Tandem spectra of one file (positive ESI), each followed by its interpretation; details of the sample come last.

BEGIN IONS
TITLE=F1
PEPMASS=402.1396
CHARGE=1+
114.0913 30
201.0913 18 C13H13O2+
213.0912 17 C14H13O2+
215.1071 21 C14H15O2+
219.1020 16 C13H15O3+
233.0810 19 C13H13O4+
243.1017 17 C15H15O3+
247.0965 22 C14H15O4+
257.1182 22 C16H17O3+
259.0962 20 C15H15O4+
275.0915 32 C15H15O5+
275.1277 17 C16H19O4+
285.1126 18
289.0708 18 C15H13O6+
293.1022 26 C15H17O6+
303.0865 47 C16H15O6+
303.1229 35
307.0828 20
321.0976 66 C16H17O7+
321.1340 36
331.0808 28 C17H15O7+
331.1182 41
339.1082 37 C16H19O8+
349.0921 69 C17H17O8+
349.1291 57
367.1003 100
367.1448 49
385.1099 52
END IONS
The ion is C17H24NO10+. RT 2.9 min.

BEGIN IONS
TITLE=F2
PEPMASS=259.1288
88.0759 15 C4H10NO+
95.0489 6 C6H7O+
96.0809 12 C6H10N+
99.0440 7 C5H7O2+
101.0597 4 C5H9O2+
107.0855 5 C8H11+
109.0646 5 C7H9O+
111.0445 4 C6H7O2+
112.0758 5 C6H10NO+
114.0914 100 C6H12NO+
128.0706 5 C6H10NO2+
139.0763 4 C8H11O2+
140.0705 6 C7H10NO2+
149.0964 5 C10H13O+
167.0701 8 C9H11O3+
168.0656 6 C8H10NO3+
185.0925 11 C8H13N2O3+
188.1327 5
195.0663 4 C10H11O4+
196.0970 11 C10H14NO3+
212.0947 33
217.1185 71 C9H17N2O4+
223.0985 6
224.1298 8
226.1105 10
228.1786 16
241.1335 30
241.1559 19
END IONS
Tentative composition C11H19N2O5+. RT 3.0 min.

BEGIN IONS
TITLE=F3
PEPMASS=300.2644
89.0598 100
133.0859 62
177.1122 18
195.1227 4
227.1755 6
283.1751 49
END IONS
Small ions: 89.0598 C4H9O2+. Often a marker: 89.0598 (polyethylene glycol unit); isomers are possible. Formula: undetermined. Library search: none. RT 3.0 min.

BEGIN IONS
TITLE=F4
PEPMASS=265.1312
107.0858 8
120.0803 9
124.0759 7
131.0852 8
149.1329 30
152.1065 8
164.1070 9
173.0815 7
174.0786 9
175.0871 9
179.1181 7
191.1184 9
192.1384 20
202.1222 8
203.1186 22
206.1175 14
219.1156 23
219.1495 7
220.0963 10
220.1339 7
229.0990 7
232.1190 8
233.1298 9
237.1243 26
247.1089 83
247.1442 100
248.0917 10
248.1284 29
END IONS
Tentative composition C12H22KN2O2+. This ion alone may not settle the call. RT 3.0 min.

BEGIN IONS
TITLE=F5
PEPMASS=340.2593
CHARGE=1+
100.1122 40 C6H14N+
209.1651 23 C12H21N2O+
227.1758 100 C12H23N2O2+
293.8950 4
END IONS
Tentative composition C18H34N3O3+. RT 3.0 min.
Possible structures for C18H33N3O3 [M+H]+ (probability): O=C1CCCCCNC(=O)CCCCC(=O)NCCCCCCN1 (in silico), p=0.11; O=C1CCCCCNC(=O)CCCCCNC(=O)CCCCCN1, p=0.09; not listed, p=0.80

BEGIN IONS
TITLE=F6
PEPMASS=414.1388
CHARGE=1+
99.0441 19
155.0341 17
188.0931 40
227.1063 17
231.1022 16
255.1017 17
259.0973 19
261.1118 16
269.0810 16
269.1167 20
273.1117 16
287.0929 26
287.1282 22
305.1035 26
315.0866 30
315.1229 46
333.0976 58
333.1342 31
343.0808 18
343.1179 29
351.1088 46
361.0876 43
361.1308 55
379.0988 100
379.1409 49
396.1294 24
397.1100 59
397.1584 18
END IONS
The ion is C18H24NO10+. RT 3.0 min.

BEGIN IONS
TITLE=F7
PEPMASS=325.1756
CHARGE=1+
109.0649 3 C7H9O+
110.0602 3 C6H8NO+
124.0758 11 C7H10NO+
136.0759 24 C8H10NO+
153.1028 17 C8H13N2O+
173.0959 4 C12H13O+
201.0907 4 C13H13O2+
218.1178 10 C13H16NO2+
234.1124 4 C13H16NO3+
247.1444 5 C14H19N2O2+
261.1254 12
262.1078 7 C14H16NO4+
263.1390 4 C14H19N2O3+
265.1192 6 C13H17N2O4+
275.1024 3
278.1393 13 C15H20NO4+
279.1343 13 C14H19N2O4+
279.1706 4 C15H23N2O3+
280.1165 9
289.1188 7
290.1035 5
293.1167 8
293.1497 3 C15H21N2O4+
307.0930 3
307.1287 39
307.1665 11 C16H23N2O4+
308.1139 12
325.1775 100 C16H25N2O5+ precursor
END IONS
Tentative composition C16H25N2O5+. RT 3.0 min.

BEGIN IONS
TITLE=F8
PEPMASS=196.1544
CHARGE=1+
89.0598 63 C4H9O2+
91.0754 4 C4H11O2+
103.0755 4 C5H11O2+
117.0911 100 C6H13O2+
133.0860 35 C6H13O3+
149.9618 5
178.1227 7
179.1279 52 C8H19O4+
END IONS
Likely 2-[2-(2-Ethoxyethoxy)ethoxy]ethanol, CCOCCOCCOCCO (C8H18O4, [M+NH4]+). Class: Organooxygen compounds. RT 3.1 min.
Possible structures for C8H18O4 [M+NH4]+ (probability): 2-[2-(2-Ethoxyethoxy)ethoxy]ethanol, CCOCCOCCOCCO, p=0.73; not listed, p=0.27

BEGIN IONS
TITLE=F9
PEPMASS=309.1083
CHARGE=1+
124.0755 6 C7H10NO+
138.0547 5 C7H8NO2+
154.0499 8 C7H8NO3+
162.0910 11 C10H12NO+
174.0917 5 C11H12NO+
175.0760 8 C11H11O2+
202.0869 5 C12H12NO2+
203.0703 5 C12H11O3+
218.0813 9 C12H12NO3+
220.0966 6 C12H14NO3+
228.0660 12 C13H10NO3+
245.0940 10
246.0761 12 C13H12NO4+
246.1118 8
248.0918 8 C13H14NO4+
263.1069 8
263.1407 12
264.0863 12 C13H14NO5+
264.1186 8
273.0868 18 C14H13N2O4+
273.1224 9
274.0710 12 C14H12NO5+
277.1183 6
291.0974 100 C14H15N2O5+
291.1335 35
292.0816 48 C14H14NO6+
292.1182 13
309.1071 40 C14H17N2O6+ precursor
END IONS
C14H17N2O6+; most likely C14H16N2O6 as [M+H]+. No structure assigned. RT 3.1 min.
Possible structures for C14H16N2O6 [M+H]+ (probability): Indicaxanthin, O=C([O-])C1=CC(=CC=[N+]2CCCC2C(=O)O)CC(C(=O)O)N1, p=0.10; not listed, p=0.90

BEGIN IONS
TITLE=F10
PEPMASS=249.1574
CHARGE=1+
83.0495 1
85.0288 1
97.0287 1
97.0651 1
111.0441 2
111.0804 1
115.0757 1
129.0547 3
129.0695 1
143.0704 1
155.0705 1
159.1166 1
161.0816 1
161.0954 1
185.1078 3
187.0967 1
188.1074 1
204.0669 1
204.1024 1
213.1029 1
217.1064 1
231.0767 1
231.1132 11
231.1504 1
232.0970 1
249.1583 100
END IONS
The ion is C12H22N2NaO2+. This ion alone may not settle the call. RT 3.2 min.

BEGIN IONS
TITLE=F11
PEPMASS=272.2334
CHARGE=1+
100.1122 46 C6H14N+
209.1650 25 C12H21N2O+
227.1757 100 C12H23N2O2+
END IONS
Tentative composition C14H30N3O2+. A better scan would help confirm this. RT 3.2 min.

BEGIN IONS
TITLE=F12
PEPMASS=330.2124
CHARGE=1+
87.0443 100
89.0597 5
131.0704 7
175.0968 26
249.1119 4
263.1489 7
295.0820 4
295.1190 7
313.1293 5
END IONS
Small ions: 87.0443 C4H7O2+. Formula: undetermined. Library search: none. RT 3.2 min.

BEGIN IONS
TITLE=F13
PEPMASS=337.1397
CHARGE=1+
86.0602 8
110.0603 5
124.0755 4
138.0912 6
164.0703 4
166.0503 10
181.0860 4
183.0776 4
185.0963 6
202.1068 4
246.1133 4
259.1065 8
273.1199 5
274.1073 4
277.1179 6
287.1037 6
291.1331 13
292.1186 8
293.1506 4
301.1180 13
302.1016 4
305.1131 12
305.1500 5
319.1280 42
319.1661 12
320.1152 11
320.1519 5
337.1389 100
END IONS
C16H21N2O6+; most likely C16H20N2O6 as [M+H]+. No structure assigned. RT 3.2 min.

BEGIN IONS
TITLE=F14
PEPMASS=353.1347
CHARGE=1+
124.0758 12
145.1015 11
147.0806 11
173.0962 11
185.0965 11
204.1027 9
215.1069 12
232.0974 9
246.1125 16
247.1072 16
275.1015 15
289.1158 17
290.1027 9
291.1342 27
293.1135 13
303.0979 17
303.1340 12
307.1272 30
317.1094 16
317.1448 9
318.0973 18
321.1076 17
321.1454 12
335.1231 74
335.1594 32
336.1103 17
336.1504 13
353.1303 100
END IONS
Losses from the precursor: H2O to 335.1231, CH4O to 321.1076, H2O + NH3 to 318.0973, C2H4O2 to 293.1135. Small ions: 145.1015 C11H13+, 124.0758 C7H10NO+. Formula: undetermined. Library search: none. RT 3.2 min.

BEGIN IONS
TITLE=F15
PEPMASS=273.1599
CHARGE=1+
81.0699 4 C6H9+
84.0810 4 C5H10N+
93.0699 4 C7H9+
100.1122 24 C6H14N+
101.1153 13
109.0646 4 C7H9O+
114.0914 49 C6H12NO+
125.0959 4 C8H13O+
135.0802 4 C9H11O+
149.0955 5 C10H13O+
160.1330 11
163.0751 5 C10H11O2+
177.0905 4 C11H13O2+
210.1681 19
217.1377 4
226.1102 42 C14H14N2O+•
227.1172 7 C14H15N2O+
227.1759 12
228.1790 64
240.1262 36 C15H16N2O+•
245.1306 4
255.1494 81 C16H19N2O+
255.1761 4
273.1600 100 C16H21N2O2+ precursor
END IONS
Tentative composition C16H21N2O2+. A better scan would help confirm this. RT 3.2 min.

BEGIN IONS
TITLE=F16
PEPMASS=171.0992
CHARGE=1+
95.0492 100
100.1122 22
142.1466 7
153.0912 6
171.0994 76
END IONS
The ion is C7H16NaO3+. This ion alone may not settle the call. RT 3.3 min.

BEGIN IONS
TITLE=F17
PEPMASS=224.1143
89.0599 4
90.0631 2
93.0701 3
117.0908 1
121.0649 7
140.0811 1 C6H10N3O+
155.9742 2
156.9818 1
163.0385 1
164.0705 4
164.1066 2 C8H12N4+•
165.0544 4 C7H7N3O2+•
177.9555 1
178.0851 2
178.1221 1
178.1584 2
188.0703 1
192.0638 1
192.1017 5
192.1375 1
194.0676 2 C7H8N5O2+
200.9714 2
206.0812 2
206.1179 4
206.1508 1
208.0818 2
209.0910 20 C8H11N5O2+•
224.1132 100 C9H14N5O2+ precursor
END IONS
C9H14N5O2+; most likely C9H13N5O2 as [M+H]+. No structure assigned. A better scan would help confirm this. RT 3.3 min.

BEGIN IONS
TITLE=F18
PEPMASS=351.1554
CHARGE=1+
83.0495 3 C5H7O+
120.0809 22 C8H10N+
136.0759 3 C8H10NO+
161.0963 3 C11H13O+
219.1139 3 C12H15N2O2+
244.1334 3 C15H18NO2+
259.1090 3
261.1228 3 C14H17N2O3+
269.1186 3
273.1231 3 C15H17N2O3+
287.1029 3 C15H15N2O4+
287.1371 4 C13H21NO6+•
288.1222 4
289.1162 3
291.1333 4 C15H19N2O4+
301.1213 7
305.1111 5
305.1478 4
307.1659 4 C16H23N2O4+
315.1320 3
316.1170 3
319.0946 3
319.1297 14 C16H19N2O5+
333.1054 6
333.1445 36 C17H21N2O5+
333.1818 4
334.1339 8
351.1557 100 C17H23N2O6+ precursor
END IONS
C17H23N2O6+; most likely C17H22N2O6 as [M+H]+. No structure assigned. RT 3.3 min.

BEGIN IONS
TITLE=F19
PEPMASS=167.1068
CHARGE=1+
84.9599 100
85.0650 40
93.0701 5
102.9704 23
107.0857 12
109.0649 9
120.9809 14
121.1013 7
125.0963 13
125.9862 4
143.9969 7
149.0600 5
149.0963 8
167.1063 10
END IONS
C10H15O2+; most likely C10H14O2 as [M+H]+. No structure assigned. Much of the strong signal is not assigned to this ion. RT 3.4 min.

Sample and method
Source given for the study: environmental samples
Acquired on: Q Exactive
Run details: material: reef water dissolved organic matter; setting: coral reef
Data set: Moorea2021 Diel PearlJam Recharge
MassIVE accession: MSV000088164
